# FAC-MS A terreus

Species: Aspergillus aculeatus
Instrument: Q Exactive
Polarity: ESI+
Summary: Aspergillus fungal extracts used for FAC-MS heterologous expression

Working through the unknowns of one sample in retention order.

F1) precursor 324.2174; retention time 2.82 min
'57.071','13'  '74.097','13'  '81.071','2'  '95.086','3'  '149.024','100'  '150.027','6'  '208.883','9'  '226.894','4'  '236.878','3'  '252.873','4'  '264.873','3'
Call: Low-mass fragments fit 74.097 C4H12N+, 57.071 C4H9+. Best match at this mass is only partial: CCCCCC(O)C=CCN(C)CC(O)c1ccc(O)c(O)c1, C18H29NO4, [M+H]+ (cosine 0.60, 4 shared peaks).

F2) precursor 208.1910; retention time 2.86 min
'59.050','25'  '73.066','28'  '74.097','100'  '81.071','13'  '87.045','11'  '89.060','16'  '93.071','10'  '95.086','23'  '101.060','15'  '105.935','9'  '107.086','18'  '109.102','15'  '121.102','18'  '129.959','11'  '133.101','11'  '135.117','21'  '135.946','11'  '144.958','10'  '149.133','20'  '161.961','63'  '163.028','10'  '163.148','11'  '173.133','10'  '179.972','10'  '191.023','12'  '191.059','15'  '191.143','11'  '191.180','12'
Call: Low-mass fragments fit 74.097 C4H12N+.

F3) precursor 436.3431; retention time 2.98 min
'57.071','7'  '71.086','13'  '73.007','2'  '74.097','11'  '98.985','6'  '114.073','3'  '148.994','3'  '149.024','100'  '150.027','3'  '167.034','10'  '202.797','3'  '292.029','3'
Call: Low-mass fragments fit 74.097 C4H12N+, 71.086 C5H11+, 57.071 C4H9+.

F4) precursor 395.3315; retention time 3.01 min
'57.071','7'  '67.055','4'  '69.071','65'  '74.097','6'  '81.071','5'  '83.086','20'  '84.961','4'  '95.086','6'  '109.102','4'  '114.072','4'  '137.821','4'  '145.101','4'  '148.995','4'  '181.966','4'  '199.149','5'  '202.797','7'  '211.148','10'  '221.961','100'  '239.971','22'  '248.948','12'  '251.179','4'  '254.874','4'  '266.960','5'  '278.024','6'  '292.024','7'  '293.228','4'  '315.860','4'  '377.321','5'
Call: Low-mass fragments fit 95.086 C7H11+, 83.086 C6H11+, 74.097 C4H12N+, 69.071 C5H9+, 57.071 C4H9+.

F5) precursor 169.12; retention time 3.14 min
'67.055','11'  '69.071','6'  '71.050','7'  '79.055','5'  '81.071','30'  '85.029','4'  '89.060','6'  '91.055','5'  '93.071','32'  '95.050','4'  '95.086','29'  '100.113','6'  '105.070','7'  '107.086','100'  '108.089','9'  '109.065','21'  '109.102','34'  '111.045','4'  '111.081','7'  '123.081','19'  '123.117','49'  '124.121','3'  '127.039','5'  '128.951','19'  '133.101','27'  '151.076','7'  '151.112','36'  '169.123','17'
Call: Low-mass fragments fit 123.081 C8H11O+, 111.081 C7H11O+, 109.065 C7H9O+, 100.113 C6H14N+, 95.086 C7H11+, 93.071 C7H9+, 89.060 C4H9O2+.

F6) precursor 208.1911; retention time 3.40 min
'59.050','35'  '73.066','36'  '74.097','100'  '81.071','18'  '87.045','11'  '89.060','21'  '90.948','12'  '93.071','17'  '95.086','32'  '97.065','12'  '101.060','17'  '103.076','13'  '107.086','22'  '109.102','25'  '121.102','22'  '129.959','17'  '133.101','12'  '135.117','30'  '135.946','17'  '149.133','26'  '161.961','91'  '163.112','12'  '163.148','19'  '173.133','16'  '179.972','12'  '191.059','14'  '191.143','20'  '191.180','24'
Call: Low-mass fragments fit 74.097 C4H12N+.

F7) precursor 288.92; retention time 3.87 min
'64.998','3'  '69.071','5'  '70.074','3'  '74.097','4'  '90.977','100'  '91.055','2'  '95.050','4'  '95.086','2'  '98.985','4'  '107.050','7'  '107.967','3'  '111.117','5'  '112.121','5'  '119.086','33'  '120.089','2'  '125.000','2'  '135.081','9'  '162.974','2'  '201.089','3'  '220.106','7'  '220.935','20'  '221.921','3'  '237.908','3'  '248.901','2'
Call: No confident match or formula.

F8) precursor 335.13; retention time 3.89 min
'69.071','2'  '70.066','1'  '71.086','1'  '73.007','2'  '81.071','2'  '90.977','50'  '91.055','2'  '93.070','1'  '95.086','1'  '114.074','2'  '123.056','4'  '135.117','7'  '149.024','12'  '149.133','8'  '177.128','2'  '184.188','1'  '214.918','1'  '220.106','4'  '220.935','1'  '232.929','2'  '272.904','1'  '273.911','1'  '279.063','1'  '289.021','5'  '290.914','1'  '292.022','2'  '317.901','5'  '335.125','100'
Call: Low-mass fragments fit 149.133 C11H17+.

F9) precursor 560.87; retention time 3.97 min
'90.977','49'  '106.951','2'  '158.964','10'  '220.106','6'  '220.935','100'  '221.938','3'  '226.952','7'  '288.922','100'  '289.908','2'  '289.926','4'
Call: Reads as inorganic or metal-containing ion.

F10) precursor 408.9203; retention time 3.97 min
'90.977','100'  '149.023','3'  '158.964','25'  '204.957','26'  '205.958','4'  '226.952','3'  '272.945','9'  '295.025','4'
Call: Reads as inorganic or metal-containing ion.

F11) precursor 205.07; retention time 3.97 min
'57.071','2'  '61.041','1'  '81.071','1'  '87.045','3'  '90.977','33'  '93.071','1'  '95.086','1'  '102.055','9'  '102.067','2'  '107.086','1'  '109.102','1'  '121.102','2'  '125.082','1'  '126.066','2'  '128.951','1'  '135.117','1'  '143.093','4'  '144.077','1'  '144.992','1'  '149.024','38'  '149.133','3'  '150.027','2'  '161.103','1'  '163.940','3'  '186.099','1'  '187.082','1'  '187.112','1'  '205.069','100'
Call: Low-mass fragments fit 126.066 C5H8N3O+, 102.067 C3H8N3O+, 102.055 C4H8NO2+, 87.045 C4H7O2+, 57.071 C4H9+.

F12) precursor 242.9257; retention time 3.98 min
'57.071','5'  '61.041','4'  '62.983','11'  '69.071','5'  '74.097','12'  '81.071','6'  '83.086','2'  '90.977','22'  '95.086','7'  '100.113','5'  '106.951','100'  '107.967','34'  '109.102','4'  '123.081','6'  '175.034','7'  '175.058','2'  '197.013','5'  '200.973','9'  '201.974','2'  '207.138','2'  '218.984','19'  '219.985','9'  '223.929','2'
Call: Reads as inorganic or metal-containing ion.

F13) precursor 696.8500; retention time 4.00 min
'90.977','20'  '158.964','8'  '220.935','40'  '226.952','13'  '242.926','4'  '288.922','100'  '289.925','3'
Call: Reads as inorganic or metal-containing ion.

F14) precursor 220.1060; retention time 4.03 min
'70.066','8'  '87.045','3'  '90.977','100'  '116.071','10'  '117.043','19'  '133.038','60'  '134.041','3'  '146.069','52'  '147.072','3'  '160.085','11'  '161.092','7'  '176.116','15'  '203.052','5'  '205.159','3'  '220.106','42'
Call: Low-mass fragments fit 116.071 C5H10NO2+, 70.066 C4H8N+.

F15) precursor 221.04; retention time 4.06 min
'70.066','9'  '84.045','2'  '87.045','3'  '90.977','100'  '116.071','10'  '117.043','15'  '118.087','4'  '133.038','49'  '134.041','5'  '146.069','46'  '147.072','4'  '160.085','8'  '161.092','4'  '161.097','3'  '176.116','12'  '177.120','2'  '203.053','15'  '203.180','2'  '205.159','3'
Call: No annotation.
